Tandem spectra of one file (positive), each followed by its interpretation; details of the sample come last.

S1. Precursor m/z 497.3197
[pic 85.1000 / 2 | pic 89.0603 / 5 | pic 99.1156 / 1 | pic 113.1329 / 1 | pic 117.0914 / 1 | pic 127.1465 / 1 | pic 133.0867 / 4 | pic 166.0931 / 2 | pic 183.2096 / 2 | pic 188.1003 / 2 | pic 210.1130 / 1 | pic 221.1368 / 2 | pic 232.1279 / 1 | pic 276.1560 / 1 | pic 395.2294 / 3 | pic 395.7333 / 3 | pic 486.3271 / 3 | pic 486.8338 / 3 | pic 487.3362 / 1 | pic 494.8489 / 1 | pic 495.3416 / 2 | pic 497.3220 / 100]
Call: Fragments with one fitting formula: 117.0914 C6H13O2+, 113.1329 C8H17+, 89.0603 C4H9O2+. Possible markers: 89.0603 (polyethylene glycol unit). Retention time: 6.5 min.

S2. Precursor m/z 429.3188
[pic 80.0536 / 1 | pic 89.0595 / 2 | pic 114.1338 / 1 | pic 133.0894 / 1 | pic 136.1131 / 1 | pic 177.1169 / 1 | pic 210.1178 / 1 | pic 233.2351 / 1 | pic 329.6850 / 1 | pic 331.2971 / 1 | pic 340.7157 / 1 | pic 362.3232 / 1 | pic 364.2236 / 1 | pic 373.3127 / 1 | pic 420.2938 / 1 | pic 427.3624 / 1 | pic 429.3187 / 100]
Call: Best ion formula, uncertain: C22H46NaO6+. A better scan would help confirm this. Retention time: 6.5 min.

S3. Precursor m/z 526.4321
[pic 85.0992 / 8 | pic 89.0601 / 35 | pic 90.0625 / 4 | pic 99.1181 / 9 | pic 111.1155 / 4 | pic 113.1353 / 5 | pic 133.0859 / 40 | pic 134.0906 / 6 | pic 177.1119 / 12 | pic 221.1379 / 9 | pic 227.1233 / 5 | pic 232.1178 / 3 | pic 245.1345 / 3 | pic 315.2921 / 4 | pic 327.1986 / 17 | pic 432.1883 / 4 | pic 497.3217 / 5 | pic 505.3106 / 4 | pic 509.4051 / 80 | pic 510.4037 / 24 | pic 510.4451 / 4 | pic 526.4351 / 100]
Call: Losses from the precursor: NH3 to 509.4051. Fragments with one fitting formula: 133.0859 C6H13O3+, 89.0601 C4H9O2+. Possible markers: 133.0859 (polyethylene glycol unit), 89.0601 (polyethylene glycol unit). Retention time: 6.5 min.

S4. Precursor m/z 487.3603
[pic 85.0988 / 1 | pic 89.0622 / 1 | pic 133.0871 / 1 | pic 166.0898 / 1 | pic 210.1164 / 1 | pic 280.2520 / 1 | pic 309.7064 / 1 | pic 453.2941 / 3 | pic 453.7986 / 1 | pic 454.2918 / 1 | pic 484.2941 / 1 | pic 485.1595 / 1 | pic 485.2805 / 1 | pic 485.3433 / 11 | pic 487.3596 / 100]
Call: Best ion formula, uncertain: C25H52NaO7+. This ion alone may not settle the call. Retention time: 6.4 min.

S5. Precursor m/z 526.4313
[pic 85.1012 / 10 [C6H13+] | pic 87.0447 / 6 [C4H7O2+] | pic 89.0601 / 19 | pic 90.0604 / 4 | pic 99.1177 / 5 [C7H15+] | pic 113.1306 / 4 | pic 133.0859 / 24 | pic 164.9278 / 5 | pic 177.1141 / 10 | pic 221.1348 / 5 | pic 227.2353 / 5 [C15H31O+] | pic 245.1398 / 5 | pic 271.2619 / 6 [C17H35O2+] | pic 315.2867 / 4 | pic 327.1975 / 14 | pic 507.3691 / 5 | pic 509.3256 / 6 | pic 509.4045 / 84 [C27H57O8+ (NH3 lost)] | pic 510.4062 / 26 | pic 523.3463 / 5 | pic 524.4135 / 5 | pic 526.4329 / 100 [C27H60NO8+ (precursor)]]
Call: C27H60NO8+; most likely C27H56O8 as [M+NH4]+. No structure assigned. Likely class: Organooxygen compounds. Retention time: 6.5 min.
Possible structures for C27H56O8 [M+NH4]+ (probability): CCCCCCCCCCCCCOCCOCCOCCOCCOCCOCCOCCO 23% | CC(C)CCCCCCCCCCOCCOCCOCCOCCOCCOCCOCCO 16% | none of these 61%

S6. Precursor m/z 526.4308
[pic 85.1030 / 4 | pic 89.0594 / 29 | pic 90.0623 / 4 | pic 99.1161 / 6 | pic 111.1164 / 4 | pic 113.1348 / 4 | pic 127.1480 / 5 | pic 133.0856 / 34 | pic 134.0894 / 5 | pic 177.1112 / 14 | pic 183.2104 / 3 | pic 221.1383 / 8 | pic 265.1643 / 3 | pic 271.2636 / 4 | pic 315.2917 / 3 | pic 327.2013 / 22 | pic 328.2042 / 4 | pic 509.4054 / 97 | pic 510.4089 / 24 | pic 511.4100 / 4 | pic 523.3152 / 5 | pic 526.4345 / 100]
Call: Losses from the precursor: NH3 to 509.4054. Fragments with one fitting formula: 99.1161 C7H15+, 89.0594 C4H9O2+. Possible markers: 89.0594 (polyethylene glycol unit). Retention time: 6.6 min.

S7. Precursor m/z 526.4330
[pic 85.1007 / 6 [C6H13+] | pic 89.0594 / 29 | pic 99.1169 / 4 [C7H15+] | pic 113.1325 / 5 [C8H17+] | pic 133.0846 / 38 | pic 177.1099 / 16 | pic 183.2075 / 3 | pic 227.1268 / 2 | pic 271.2696 / 4 | pic 276.1530 / 2 | pic 283.1724 / 4 | pic 309.1911 / 3 | pic 315.2850 / 4 | pic 327.2004 / 16 [C14H31O8+ (C13H29N lost)] | pic 465.3742 / 4 | pic 508.3714 / 3 | pic 509.4033 / 86 [C27H57O8+ (NH3 lost)] | pic 510.3648 / 3 | pic 510.4090 / 25 | pic 511.4108 / 9 | pic 523.3398 / 3 | pic 526.4327 / 100 [C27H60NO8+ (precursor)]]
Call: Best ion formula, uncertain: C27H60NO8+. This ion alone may not settle the call. Retention time: 6.5 min.

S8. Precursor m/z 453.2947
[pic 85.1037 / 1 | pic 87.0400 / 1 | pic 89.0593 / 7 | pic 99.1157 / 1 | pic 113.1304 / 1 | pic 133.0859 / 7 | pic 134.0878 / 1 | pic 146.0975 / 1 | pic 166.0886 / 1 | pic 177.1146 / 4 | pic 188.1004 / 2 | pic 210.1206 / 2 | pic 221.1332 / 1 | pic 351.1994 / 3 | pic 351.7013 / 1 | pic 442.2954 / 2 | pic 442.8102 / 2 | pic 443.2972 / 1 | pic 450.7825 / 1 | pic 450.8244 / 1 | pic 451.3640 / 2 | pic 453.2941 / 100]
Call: Fragments with one fitting formula: 133.0859 C6H13O3+, 89.0593 C4H9O2+. Possible markers: 133.0859 (polyethylene glycol unit), 89.0593 (polyethylene glycol unit). Retention time: 6.5 min.

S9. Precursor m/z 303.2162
[pic 89.0233 / 98 [C3H5O3+] | pic 90.0259 / 4 | pic 99.0071 / 2 | pic 107.0342 / 4 | pic 145.0856 / 100 [C7H13O3+ (C9H18O2 lost)] | pic 146.0872 / 7 | pic 173.0858 / 2 | pic 201.1467 / 15 | pic 219.1606 / 2]
Call: Likely dibutyl 2-butoxybutanedioate, CCCCOC(=O)CC(OCCCC)C(=O)OCCCC (C16H30O5, [M+H]+). Retention time: 6.6 min.
Possible structures for C16H30O5 [M+H]+ (probability): dibutyl 2-butoxybutanedioate, CCCCOC(=O)CC(OCCCC)C(=O)OCCCC 72% | bis(2-methylpropyl) 2-(2-methylpropoxy)butanedioate, CC(C)COC(=O)CC(OCC(C)C)C(=O)OCC(C)C 3% | none of these 25%

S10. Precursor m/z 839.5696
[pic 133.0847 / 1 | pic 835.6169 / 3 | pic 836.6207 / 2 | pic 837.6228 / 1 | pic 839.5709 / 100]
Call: Best ion formula, uncertain: C41H84NaO15+. This ion alone may not settle the call. Retention time: 6.5 min.

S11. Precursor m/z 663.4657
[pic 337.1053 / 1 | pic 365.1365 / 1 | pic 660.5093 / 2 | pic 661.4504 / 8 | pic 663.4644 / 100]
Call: Best ion formula, uncertain: C33H68NaO11+. This ion alone may not settle the call. Retention time: 6.4 min.

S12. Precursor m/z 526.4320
[pic 85.0997 / 10 | pic 89.0598 / 37 | pic 99.1155 / 7 | pic 100.1216 / 3 | pic 111.1167 / 4 | pic 113.1333 / 6 [C8H17+] | pic 133.0858 / 18 | pic 134.0919 / 3 | pic 177.1117 / 20 | pic 221.1375 / 3 | pic 239.1426 / 4 | pic 271.2569 / 4 | pic 315.2911 / 4 | pic 327.2023 / 16 [C14H31O8+ (C13H29N lost)] | pic 496.3304 / 3 | pic 497.3237 / 5 | pic 508.3757 / 3 | pic 509.4037 / 98 [C27H57O8+ (NH3 lost)] | pic 510.3584 / 4 | pic 510.4089 / 26 | pic 523.3206 / 3 | pic 526.4311 / 100 [C27H60NO8+ (precursor)]]
Call: C27H60NO8+; most likely C27H56O8 as [M+NH4]+. No structure assigned. Likely class: Organooxygen compounds. Retention time: 6.5 min.
Possible structures for C27H56O8 [M+NH4]+ (probability): CCCCCCCCCCCCCOCCOCCOCCOCCOCCOCCOCCO 23% | CC(C)CCCCCCCCCCOCCOCCOCCOCCOCCOCCOCCO 16% | none of these 61%

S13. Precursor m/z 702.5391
[pic 85.1006 / 4 [C6H13+] | pic 89.0595 / 17 [C4H9O2+] | pic 90.0621 / 1 | pic 99.1161 / 1 [C7H15+] | pic 113.1327 / 4 [C8H17+] | pic 117.0902 / 4 [C6H13O2+] | pic 127.1476 / 3 [C9H19+] | pic 131.0689 / 2 | pic 133.0853 / 25 [C6H13O3+] | pic 141.1651 / 1 | pic 177.1102 / 6 | pic 178.1149 / 1 | pic 183.2113 / 2 [C13H27+] | pic 221.1442 / 3 | pic 227.2170 / 1 | pic 316.2944 / 1 | pic 337.0982 / 1 | pic 503.2992 / 1 | pic 685.5131 / 15 | pic 686.5127 / 12 | pic 699.4245 / 2 | pic 702.5383 / 100 [C35H76NO12+ (precursor)]]
Call: Tentatively CCCCCCCCCCCCCOCCOCCOCCOCCOCCOCCOCCOCCOCCOCCOCCO or a related isomer (C35H72O12, [M+NH4]+). Likely class: Organooxygen compounds. Retention time: 6.6 min.
Possible structures for C35H72O12 [M+NH4]+ (probability): CCCCCCCCCCCCCOCCOCCOCCOCCOCCOCCOCCOCCOCCOCCOCCO 41% | CC(C)CCCCCCCCCCOCCOCCOCCOCCOCCOCCOCCOCCOCCOCCOCCO 7% | none of these 52%

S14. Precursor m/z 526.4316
[pic 85.1014 / 7 [C6H13+] | pic 89.0599 / 35 | pic 113.1332 / 6 [C8H17+] | pic 133.0855 / 29 | pic 144.0811 / 3 | pic 175.0968 / 4 [C8H15O4+] | pic 177.1125 / 13 | pic 178.1160 / 3 | pic 221.1322 / 5 | pic 227.1302 / 3 | pic 315.2862 / 8 | pic 327.2008 / 11 [C14H31O8+ (C13H29N lost)] | pic 497.3438 / 3 | pic 507.3704 / 4 | pic 509.3080 / 4 | pic 509.3404 / 5 | pic 509.4057 / 80 [C27H57O8+ (NH3 lost)] | pic 510.4070 / 22 | pic 511.4171 / 4 | pic 523.3170 / 3 | pic 524.3595 / 3 | pic 526.4311 / 100 [C27H60NO8+ (precursor)]]
Call: C27H60NO8+; most likely C27H56O8 as [M+NH4]+. No structure assigned. Likely class: Organooxygen compounds. Retention time: 6.5 min.
Possible structures for C27H56O8 [M+NH4]+ (probability): CCCCCCCCCCCCCOCCOCCOCCOCCOCCOCCOCCO 23% | CC(C)CCCCCCCCCCOCCOCCOCCOCCOCCOCCOCCO 16% | none of these 61%

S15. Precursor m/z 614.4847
[pic 85.1023 / 5 | pic 89.0599 / 13 [C4H9O2+] | pic 97.1015 / 3 [C7H13+] | pic 99.1193 / 3 | pic 113.1339 / 4 | pic 127.1472 / 3 [C9H19+] | pic 133.0856 / 27 [C6H13O3+] | pic 134.0913 / 2 | pic 141.1632 / 1 [C10H21+] | pic 177.1114 / 7 [C8H17O4+] | pic 221.1414 / 1 | pic 271.2678 / 5 | pic 315.2880 / 2 [C19H39O3+] | pic 415.2525 / 3 [C18H39O10+ (C13H29N lost)] | pic 597.4579 / 32 [C31H65O10+ (NH3 lost)] | pic 598.4646 / 11 | pic 599.4662 / 3 | pic 611.3743 / 3 | pic 611.9223 / 1 | pic 612.3916 / 1 | pic 612.4709 / 2 | pic 614.4861 / 100 [C31H68NO10+ (precursor)]]
Call: Tentatively CCCCCCCCCCCCCOCCOCCOCCOCCOCCOCCOCCOCCOCCO or a related isomer (C31H64O10, [M+NH4]+). Likely class: Organooxygen compounds. Retention time: 6.5 min.
Possible structures for C31H64O10 [M+NH4]+ (probability): CCCCCCCCCCCCCOCCOCCOCCOCCOCCOCCOCCOCCOCCO 37% | CC(C)CCCCCCCCCCOCCOCCOCCOCCOCCOCCOCCOCCOCCO 6% | CCCCCCCCCCC(C)COCCOCCOCCOCCOCCOCCOCCOCCOCCO 4% | none of these 53%

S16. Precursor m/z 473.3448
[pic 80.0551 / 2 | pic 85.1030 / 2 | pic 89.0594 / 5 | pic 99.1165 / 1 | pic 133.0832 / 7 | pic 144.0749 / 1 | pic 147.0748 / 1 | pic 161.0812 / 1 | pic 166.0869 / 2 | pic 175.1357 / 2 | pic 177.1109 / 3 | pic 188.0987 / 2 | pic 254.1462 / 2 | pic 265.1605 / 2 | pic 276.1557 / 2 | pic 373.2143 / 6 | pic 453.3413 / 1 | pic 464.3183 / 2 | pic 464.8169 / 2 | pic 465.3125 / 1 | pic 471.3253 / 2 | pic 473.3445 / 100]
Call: Best ion formula, uncertain: C24H50NaO7+. A better scan would help confirm this. Retention time: 6.5 min.

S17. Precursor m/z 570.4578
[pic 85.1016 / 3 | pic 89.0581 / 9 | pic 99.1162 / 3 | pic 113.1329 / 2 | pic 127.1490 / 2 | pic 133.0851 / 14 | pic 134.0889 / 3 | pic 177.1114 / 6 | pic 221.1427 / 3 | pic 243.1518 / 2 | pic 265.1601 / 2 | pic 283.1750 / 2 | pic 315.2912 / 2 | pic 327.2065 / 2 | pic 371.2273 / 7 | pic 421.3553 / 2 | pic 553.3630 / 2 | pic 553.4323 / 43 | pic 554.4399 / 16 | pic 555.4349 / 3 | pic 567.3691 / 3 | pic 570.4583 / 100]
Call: Losses from the precursor: NH3 to 553.4323. Fragments with one fitting formula: 99.1162 C7H15+, 85.1016 C6H13+. Retention time: 6.5 min.

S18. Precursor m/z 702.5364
[pic 85.1022 / 2 | pic 87.0447 / 2 [C4H7O2+] | pic 89.0597 / 19 [C4H9O2+] | pic 90.0629 / 2 | pic 117.0951 / 2 | pic 127.1487 / 3 [C9H19+] | pic 133.0862 / 19 [C6H13O3+] | pic 134.0890 / 2 | pic 171.1088 / 2 | pic 177.1118 / 10 [C8H17O4+] | pic 226.9473 / 2 | pic 227.2375 / 2 [C15H31O+] | pic 309.1998 / 2 | pic 325.2019 / 3 [C18H29O5+] | pic 355.2809 / 2 | pic 503.3020 / 4 | pic 685.5093 / 13 [C35H73O12+ (NH3 lost)] | pic 686.5135 / 7 | pic 699.4225 / 5 | pic 700.4442 / 2 | pic 700.5300 / 2 | pic 702.5363 / 100]
Call: Tentatively CCCCCCCCCCCCCOCCOCCOCCOCCOCCOCCOCCOCCOCCOCCOCCO or a related isomer (C35H72O12, [M+NH4]+). Likely class: Organooxygen compounds. Retention time: 6.6 min.
Possible structures for C35H72O12 [M+NH4]+ (probability): CCCCCCCCCCCCCOCCOCCOCCOCCOCCOCCOCCOCCOCCOCCOCCO 41% | CC(C)CCCCCCCCCCOCCOCCOCCOCCOCCOCCOCCOCCOCCOCCOCCO 7% | none of these 52%

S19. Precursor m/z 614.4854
[pic 85.1017 / 6 [C6H13+] | pic 89.0601 / 17 [C4H9O2+] | pic 99.1171 / 4 [C7H15+] | pic 111.1179 / 1 | pic 113.1319 / 4 [C8H17+] | pic 127.1480 / 3 [C9H19+] | pic 133.0873 / 15 | pic 134.0908 / 2 | pic 177.1123 / 6 [C8H17O4+] | pic 183.2135 / 3 | pic 197.0857 / 1 | pic 221.1338 / 2 | pic 265.1611 / 3 | pic 415.2489 / 5 | pic 597.4014 / 3 | pic 597.4576 / 30 [C31H65O10+ (NH3 lost)] | pic 598.4584 / 11 | pic 599.4624 / 3 | pic 611.3760 / 4 | pic 612.3817 / 2 | pic 612.4636 / 2 | pic 614.4836 / 100 [C31H68NO10+ (precursor)]]
Call: Best ion formula, uncertain: C31H68NO10+. A better scan would help confirm this. Retention time: 6.5 min.

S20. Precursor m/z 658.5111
[pic 85.1007 / 4 [C6H13+] | pic 87.0441 / 2 [C4H7O2+] | pic 89.0598 / 14 [C4H9O2+] | pic 127.1485 / 2 [C9H19+] | pic 131.0699 / 1 [C6H11O3+] | pic 133.0853 / 19 [C6H13O3+] | pic 134.0880 / 2 | pic 177.1106 / 4 | pic 178.1124 / 2 | pic 183.2101 / 3 [C13H27+] | pic 221.1392 / 3 [C10H21O5+] | pic 265.1607 / 2 | pic 271.2635 / 2 [C17H35O2+] | pic 315.2972 / 2 | pic 325.2021 / 2 [C18H29O5+] | pic 355.2814 / 34 | pic 356.2828 / 6 | pic 641.4838 / 17 [C33H69O11+ (NH3 lost)] | pic 642.4855 / 6 | pic 655.4050 / 2 | pic 656.4109 / 2 | pic 658.5109 / 100 [C33H72NO11+ (precursor)]]
Call: Ion formula C33H72NO11+; adduct and structure open. Likely class: Organooxygen compounds. Retention time: 6.6 min.

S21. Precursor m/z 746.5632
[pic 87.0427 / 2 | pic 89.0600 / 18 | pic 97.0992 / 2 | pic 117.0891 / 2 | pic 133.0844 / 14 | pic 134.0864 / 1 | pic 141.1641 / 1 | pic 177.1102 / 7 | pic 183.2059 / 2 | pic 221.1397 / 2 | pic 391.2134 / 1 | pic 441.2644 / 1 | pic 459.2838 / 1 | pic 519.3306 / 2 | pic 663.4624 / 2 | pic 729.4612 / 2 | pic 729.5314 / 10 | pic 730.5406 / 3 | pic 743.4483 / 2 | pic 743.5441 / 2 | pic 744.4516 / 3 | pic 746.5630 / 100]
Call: C37H80NO13+; most likely C37H76O13 as [M+NH4]+. No structure assigned. Retention time: 6.6 min.

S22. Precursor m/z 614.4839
[pic 85.1009 / 11 [C6H13+] | pic 89.0431 / 2 | pic 89.0592 / 18 [C4H9O2+] | pic 111.1161 / 2 [C8H15+] | pic 133.0858 / 24 [C6H13O3+] | pic 177.1130 / 8 | pic 271.2696 / 2 | pic 283.1828 / 3 | pic 316.2986 / 2 [C22H38N+] | pic 337.1061 / 3 | pic 431.3496 / 3 | pic 575.4088 / 2 | pic 585.3730 / 2 | pic 585.9745 / 2 | pic 597.4590 / 36 [C31H65O10+ (NH3 lost)] | pic 598.4586 / 7 | pic 599.4789 / 3 | pic 611.3697 / 4 | pic 611.3907 / 4 | pic 611.8508 / 2 | pic 612.3934 / 3 | pic 614.4832 / 100 [C31H68NO10+ (precursor)]]
Call: C31H68NO10+; most likely C31H64O10 as [M+NH4]+. No structure assigned. Likely class: Organooxygen compounds. Retention time: 6.5 min.
Possible structures for C31H64O10 [M+NH4]+ (probability): CCCCCCCCCCCCCOCCOCCOCCOCCOCCOCCOCCOCCOCCO 15% | none of these 85%

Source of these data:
Sample origin: Homo sapiens
Instrument: maXis
This injection: material: feces
Data set: Danone fermentation study
